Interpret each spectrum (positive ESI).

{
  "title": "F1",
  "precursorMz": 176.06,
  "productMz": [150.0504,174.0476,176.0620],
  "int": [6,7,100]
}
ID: Reads as inorganic or metal-containing ion. This scan alone may not settle the call. It comes off at 632 s.

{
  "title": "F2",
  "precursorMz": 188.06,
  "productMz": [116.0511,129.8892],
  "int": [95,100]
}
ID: Reads as inorganic or metal-containing ion. This scan alone may not settle the call. It comes off at 635 s.

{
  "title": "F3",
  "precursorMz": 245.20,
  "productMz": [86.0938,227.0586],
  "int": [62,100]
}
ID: Reads as inorganic or metal-containing ion. This scan alone may not settle the call. It comes off at 637 s.

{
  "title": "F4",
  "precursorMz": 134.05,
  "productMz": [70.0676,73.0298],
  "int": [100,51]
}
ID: Reads as inorganic or metal-containing ion. This scan alone may not settle the call. It comes off at 638 s.

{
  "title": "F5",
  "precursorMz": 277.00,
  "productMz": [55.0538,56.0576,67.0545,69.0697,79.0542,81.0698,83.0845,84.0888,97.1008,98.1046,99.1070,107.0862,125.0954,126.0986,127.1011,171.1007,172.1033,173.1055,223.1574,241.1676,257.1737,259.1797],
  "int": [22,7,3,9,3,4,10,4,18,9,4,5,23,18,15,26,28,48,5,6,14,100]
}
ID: Reads as inorganic or metal-containing ion. This scan alone may not settle the call. The spectrum may be mixed. It comes off at 639 s.

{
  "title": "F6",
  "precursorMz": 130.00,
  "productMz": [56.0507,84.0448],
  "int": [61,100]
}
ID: Reads as inorganic or metal-containing ion. This scan alone may not settle the call. It comes off at 639 s.

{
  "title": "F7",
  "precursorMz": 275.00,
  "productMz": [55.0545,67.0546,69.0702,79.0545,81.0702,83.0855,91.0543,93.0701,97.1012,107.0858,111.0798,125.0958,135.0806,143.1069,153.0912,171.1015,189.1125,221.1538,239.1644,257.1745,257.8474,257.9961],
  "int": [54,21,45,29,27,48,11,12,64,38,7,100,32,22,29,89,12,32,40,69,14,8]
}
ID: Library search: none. Formula: undetermined. Low-mass fragments fit 69.0702 C5H9+, 67.0546 C5H7+, 55.0545 C4H7+. It comes off at 640 s.

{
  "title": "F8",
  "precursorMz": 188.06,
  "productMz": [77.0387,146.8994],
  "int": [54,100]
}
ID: Reads as inorganic or metal-containing ion. This scan alone may not settle the call. It comes off at 640 s.

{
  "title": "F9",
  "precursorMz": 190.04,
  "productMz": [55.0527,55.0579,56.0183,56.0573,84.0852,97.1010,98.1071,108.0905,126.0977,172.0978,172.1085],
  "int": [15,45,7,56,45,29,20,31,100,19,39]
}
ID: Reads as inorganic or metal-containing ion. This scan alone may not settle the call. It comes off at 640 s.

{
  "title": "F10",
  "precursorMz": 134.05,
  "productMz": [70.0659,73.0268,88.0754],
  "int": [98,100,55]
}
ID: Reads as inorganic or metal-containing ion. This scan alone may not settle the call. It comes off at 640 s.

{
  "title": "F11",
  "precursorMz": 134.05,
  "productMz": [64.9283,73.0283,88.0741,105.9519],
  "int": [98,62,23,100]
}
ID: Reads as inorganic or metal-containing ion. This scan alone may not settle the call. It comes off at 643 s.

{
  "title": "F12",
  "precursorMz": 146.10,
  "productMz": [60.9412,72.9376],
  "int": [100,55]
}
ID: Reads as inorganic or metal-containing ion. This scan alone may not settle the call. It comes off at 643 s.

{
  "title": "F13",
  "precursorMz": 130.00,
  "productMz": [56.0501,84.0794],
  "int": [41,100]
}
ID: Reads as inorganic or metal-containing ion. This scan alone may not settle the call. It comes off at 644 s.

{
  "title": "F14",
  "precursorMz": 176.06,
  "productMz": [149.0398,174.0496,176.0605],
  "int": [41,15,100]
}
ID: Reads as inorganic or metal-containing ion. This scan alone may not settle the call. It comes off at 645 s.

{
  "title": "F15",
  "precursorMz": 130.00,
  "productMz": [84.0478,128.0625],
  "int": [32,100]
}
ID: Reads as inorganic or metal-containing ion. This scan alone may not settle the call. It comes off at 647 s.

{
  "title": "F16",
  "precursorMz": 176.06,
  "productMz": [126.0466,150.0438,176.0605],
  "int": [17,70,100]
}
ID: Reads as inorganic or metal-containing ion. This scan alone may not settle the call. It comes off at 648 s.

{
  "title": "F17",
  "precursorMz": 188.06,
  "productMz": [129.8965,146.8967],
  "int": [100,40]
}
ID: Reads as inorganic or metal-containing ion. This scan alone may not settle the call. It comes off at 648 s.

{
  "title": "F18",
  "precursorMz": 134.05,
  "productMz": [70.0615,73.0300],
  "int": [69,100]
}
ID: Reads as inorganic or metal-containing ion. This scan alone may not settle the call. It comes off at 648 s.

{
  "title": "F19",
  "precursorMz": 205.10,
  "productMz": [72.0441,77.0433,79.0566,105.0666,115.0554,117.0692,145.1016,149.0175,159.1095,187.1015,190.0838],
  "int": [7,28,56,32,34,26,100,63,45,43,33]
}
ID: Reads as inorganic or metal-containing ion. This scan alone may not settle the call. It comes off at 649 s.

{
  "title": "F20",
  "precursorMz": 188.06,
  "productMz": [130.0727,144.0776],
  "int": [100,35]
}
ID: Reads as inorganic or metal-containing ion. This scan alone may not settle the call. It comes off at 651 s.

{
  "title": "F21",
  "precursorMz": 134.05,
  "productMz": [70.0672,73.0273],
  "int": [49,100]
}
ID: Reads as inorganic or metal-containing ion. This scan alone may not settle the call. It comes off at 651 s.

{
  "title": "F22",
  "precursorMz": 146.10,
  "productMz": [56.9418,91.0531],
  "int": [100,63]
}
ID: Reads as inorganic or metal-containing ion. This scan alone may not settle the call. It comes off at 651 s.

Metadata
Source: Mus musculus
MS platform: ABI Sciex 5600 TripleTOF
Study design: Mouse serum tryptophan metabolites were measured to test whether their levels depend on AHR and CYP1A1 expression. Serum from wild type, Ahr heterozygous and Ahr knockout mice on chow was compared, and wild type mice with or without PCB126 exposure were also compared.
Treatment: none (chow diet)
Material: serum
Genotype: wild type
Sample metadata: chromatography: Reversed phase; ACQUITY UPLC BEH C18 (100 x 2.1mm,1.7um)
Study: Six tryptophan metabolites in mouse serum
